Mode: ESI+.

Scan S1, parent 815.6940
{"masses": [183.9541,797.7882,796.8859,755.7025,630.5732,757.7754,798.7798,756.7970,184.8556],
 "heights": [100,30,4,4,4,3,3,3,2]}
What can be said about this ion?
Best ion formula, uncertain: C47H96N2O6P+. tR 5026 s.

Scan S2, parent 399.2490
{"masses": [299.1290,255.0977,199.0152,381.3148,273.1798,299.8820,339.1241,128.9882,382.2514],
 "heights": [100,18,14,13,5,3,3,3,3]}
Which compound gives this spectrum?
Ion formula C18H40O7P+; adduct and structure open. A better scan would help confirm this. Some main peaks are unassigned, so the spectrum may be mixed. tR 5036 s.

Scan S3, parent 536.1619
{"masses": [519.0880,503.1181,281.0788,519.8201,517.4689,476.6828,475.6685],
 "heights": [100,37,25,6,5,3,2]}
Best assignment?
Reads as siloxane background ion. A better scan would help confirm this. Estimated probability 0.93. tR 5043 s.

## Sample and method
Sample origin: Mus musculus
Mass spectrometer: LTQ Orbitrap Velos Pro
Material: lung
Method: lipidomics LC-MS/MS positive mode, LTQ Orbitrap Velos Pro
Time: 1 days
Data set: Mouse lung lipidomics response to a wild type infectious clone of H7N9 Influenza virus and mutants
Keywords: omics, lipidomics, H7N9
